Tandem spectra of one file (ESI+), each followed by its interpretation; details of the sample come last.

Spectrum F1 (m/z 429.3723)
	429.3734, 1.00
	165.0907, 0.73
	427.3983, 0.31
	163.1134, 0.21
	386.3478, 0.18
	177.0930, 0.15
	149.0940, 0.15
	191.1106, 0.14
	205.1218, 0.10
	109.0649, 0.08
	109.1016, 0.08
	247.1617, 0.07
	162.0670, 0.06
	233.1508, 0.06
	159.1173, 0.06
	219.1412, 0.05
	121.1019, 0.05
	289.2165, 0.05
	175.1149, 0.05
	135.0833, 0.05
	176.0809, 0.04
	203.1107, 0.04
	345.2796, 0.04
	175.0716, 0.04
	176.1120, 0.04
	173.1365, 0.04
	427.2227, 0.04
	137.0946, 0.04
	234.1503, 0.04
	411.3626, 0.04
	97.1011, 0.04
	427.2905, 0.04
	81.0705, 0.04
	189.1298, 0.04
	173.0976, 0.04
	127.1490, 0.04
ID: Ion formula C29H49O2+; adduct and structure open. This scan alone may not settle the call. Elutes at 8.7 min.

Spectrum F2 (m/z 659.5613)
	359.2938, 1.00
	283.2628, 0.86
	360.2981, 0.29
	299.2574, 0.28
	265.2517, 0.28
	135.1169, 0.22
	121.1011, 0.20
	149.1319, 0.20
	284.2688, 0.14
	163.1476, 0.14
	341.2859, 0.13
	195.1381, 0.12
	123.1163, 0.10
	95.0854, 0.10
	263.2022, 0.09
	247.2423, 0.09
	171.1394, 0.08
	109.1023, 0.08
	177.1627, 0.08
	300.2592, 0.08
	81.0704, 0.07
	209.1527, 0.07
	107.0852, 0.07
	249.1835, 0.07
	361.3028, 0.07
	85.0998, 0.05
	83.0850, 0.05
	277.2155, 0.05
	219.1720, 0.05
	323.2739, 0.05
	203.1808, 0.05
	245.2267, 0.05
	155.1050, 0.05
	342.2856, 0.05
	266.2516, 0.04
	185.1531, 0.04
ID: Ion C42H75O5+, likely [M+H]+ of C42H74O5; structure open. This scan alone may not settle the call. Elutes at 8.8 min.
Peak assignments: 81.0704 C6H9+; 83.0850 C6H11+; 95.0854 C7H11+; 107.0852 C8H11+; 121.1011 C9H13+; 123.1163 C9H15+; 135.1169 C10H15+; 149.1319 C11H17+; 163.1476 C12H19+; 177.1627 C13H21+; 185.1531 C11H21O2+; 195.1381 C12H19O2+; 209.1527 C13H21O2+; 245.2267 C18H29+; 247.2423 C18H31+; 249.1835 C16H25O2+; 265.2517 C18H33O+; 277.2155 C18H29O2+; 283.2628 C18H35O2+; 299.2574 C18H35O3+; 323.2739 C24H35+; 359.2938 C24H39O2+

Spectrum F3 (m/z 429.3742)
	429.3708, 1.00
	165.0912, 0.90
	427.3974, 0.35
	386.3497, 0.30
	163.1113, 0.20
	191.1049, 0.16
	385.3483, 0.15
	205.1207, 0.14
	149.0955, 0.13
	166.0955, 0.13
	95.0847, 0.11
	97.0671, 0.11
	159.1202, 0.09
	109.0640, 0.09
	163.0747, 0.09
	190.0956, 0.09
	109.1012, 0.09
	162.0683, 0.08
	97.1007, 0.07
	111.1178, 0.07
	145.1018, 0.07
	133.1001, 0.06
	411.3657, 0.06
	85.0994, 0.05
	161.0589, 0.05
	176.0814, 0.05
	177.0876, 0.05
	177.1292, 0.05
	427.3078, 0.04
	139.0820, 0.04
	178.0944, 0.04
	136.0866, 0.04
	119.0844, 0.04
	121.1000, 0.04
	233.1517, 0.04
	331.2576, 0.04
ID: Ion formula C29H49O2+; adduct and structure open. This scan alone may not settle the call. Elutes at 8.7 min.
Peak assignments: 95.0847 C7H11+; 97.1007 C7H13+; 109.0640 C7H9O+; 109.1012 C8H13+; 119.0844 C9H11+; 121.1000 C9H13+; 133.1001 C10H13+; 145.1018 C11H13+; 149.0955 C10H13O+; 161.0589 C10H9O2+; 163.0747 C10H11O2+; 163.1113 C11H15O+; 165.0912 C10H13O2+; 205.1207 C13H17O2+; 385.3483 C27H45O+ loss of C2H4O; 429.3708 precursor

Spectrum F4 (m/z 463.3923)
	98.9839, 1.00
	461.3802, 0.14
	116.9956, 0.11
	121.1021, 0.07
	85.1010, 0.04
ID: Tentative composition C26H56O4P+. Elutes at 8.8 min.
Peak assignments: 85.1010 C6H13+; 98.9839 H4O4P+

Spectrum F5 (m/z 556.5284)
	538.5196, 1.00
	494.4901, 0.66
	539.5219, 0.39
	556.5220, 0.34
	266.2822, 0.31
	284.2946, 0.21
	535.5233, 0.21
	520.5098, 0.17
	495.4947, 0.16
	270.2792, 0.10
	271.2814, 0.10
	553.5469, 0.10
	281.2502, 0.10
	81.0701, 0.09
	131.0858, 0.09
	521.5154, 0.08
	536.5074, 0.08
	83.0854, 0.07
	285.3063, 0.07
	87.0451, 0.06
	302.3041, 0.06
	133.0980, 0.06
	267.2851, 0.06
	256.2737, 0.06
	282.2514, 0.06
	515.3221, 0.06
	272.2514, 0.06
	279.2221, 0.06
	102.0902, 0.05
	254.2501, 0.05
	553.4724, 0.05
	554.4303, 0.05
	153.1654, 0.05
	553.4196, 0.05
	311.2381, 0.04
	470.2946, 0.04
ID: A weak lead: Cer 34:0;O3, C34H69NO4, [M+H]+. Elutes at 8.8 min.
Peak assignments: 81.0701 C6H9+; 83.0854 C6H11+; 102.0902 C5H12NO+; 131.0858 C10H11+; 266.2822 C18H36N+; 270.2792 C17H36NO+; 284.2946 C18H38NO+; 302.3041 C18H40NO2+; 494.4901 C32H64NO2+ loss of C2H6O2; 520.5098 C34H66NO2+ loss of 2 H2O; 538.5196 C34H68NO3+ loss of H2O

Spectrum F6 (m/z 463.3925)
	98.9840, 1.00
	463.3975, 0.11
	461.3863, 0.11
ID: Tentative composition C26H56O4P+. Elutes at 8.8 min.
Peak assignments: 98.9840 H4O4P+

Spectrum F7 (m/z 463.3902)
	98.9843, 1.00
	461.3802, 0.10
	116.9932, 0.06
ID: Tentative composition C26H56O4P+. Elutes at 8.8 min.
Peak assignments: 98.9843 H4O4P+

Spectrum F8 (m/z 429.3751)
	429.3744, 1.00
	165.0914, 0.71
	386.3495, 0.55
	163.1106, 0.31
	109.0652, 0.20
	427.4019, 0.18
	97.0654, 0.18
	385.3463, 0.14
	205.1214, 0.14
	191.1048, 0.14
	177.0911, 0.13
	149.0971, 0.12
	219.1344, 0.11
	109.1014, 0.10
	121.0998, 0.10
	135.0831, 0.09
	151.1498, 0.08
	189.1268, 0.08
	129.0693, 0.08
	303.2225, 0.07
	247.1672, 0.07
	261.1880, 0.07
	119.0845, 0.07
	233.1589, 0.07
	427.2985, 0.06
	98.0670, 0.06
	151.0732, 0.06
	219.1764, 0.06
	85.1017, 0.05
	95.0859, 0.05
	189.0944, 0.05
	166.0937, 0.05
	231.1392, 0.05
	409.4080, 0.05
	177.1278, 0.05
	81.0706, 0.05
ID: Ion formula C29H49O2+; adduct and structure open. This scan alone may not settle the call. Elutes at 8.7 min.
Peak assignments: 81.0706 C6H9+; 85.1017 C6H13+; 95.0859 C7H11+; 97.0654 C6H9O+; 109.0652 C7H9O+; 109.1014 C8H13+; 119.0845 C9H11+; 129.0693 C10H9+; 163.1106 C11H15O+; 165.0914 C10H13O2+; 177.0911 C11H13O2+; 177.1278 C12H17O+; 189.1268 C13H17O+; 205.1214 C13H17O2+; 385.3463 C27H45O+ loss of C2H4O; 429.3744 precursor

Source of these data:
Sample origin: Homo sapiens
Mass spectrometer: maXis
Study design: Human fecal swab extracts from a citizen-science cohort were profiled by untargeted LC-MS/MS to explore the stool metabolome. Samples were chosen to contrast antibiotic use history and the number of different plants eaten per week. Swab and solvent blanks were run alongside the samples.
Run details: material: feces (swab extract); extract: 90% ethanol
Dataset: AMG 500 09202016
Accession: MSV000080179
